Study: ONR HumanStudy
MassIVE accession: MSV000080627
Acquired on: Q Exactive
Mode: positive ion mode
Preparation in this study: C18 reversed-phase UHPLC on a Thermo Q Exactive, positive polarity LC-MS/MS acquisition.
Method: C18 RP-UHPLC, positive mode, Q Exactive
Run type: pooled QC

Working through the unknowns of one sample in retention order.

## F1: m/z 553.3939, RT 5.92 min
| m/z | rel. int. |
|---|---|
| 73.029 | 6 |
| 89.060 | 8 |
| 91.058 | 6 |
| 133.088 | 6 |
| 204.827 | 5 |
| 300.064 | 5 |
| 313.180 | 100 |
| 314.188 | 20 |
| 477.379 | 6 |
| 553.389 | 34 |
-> Best ion formula, uncertain: C30H58NaO5S+. A better scan would help confirm this.
Peak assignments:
- m/z 553.389 C30H58NaO5S+ precursor
- m/z 313.180 C15H30NaO3S+
- m/z 91.058 C4H11S+
- m/z 73.029 C3H5O2+
Chance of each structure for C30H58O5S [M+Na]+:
- Didodecyl 3,3'-sulphinylbispropionate, CCCCCCCCCCCCOC(=O)CC[S+]([O-])CCC(=O)OCCCCCCCCCCCC (24%)
- other (76%)

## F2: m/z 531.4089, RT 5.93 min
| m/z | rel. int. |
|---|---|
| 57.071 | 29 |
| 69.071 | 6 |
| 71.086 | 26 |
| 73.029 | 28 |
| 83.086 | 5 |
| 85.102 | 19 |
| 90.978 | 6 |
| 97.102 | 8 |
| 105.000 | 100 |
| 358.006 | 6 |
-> Likely CCCCCCCCCCCCOC(=O)CCSCCC(=O)OCCCCCCC(O)CCCCC or a close isomer (C30H58O5S, [M+H]+). Class: Carboxylic acids and derivatives.
Peak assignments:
- m/z 105.000 C3H5O2S+
- m/z 97.102 C7H13+
- m/z 85.102 C6H13+
- m/z 83.086 C6H11+
- m/z 73.029 C3H5O2+
- m/z 71.086 C5H11+
- m/z 69.071 C5H9+
- m/z 57.071 C4H9+
Chance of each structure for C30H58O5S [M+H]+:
- Didodecyl 3,3'-sulphinylbispropionate, CCCCCCCCCCCCOC(=O)CC[S+]([O-])CCC(=O)OCCCCCCCCCCCC (30%)
- CCCCCCCCCCCCOC(=O)CCSCCC(=O)OCCCCCCC(O)CCCCC (5%)
- CCCCCCCCCCCCOC(=O)CCSCC(O)C(=O)OCCCCCCCCCCCC (4%)
- CC(C)CCCCCCCCCOC(=O)CC[S+]([O-])CCC(=O)OCCCCCCCCCC(C)C (in silico) (3%)
- CCCCCCCCCCCCOC(=O)CCSCCC(=O)OCCCCCCCCCCCCO (in silico) (3%)
- other (55%)

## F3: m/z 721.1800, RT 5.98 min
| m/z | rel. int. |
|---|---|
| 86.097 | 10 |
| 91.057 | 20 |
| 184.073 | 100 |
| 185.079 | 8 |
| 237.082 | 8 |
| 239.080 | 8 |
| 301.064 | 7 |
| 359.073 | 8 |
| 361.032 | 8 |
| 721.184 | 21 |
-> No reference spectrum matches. Formula: undetermined.
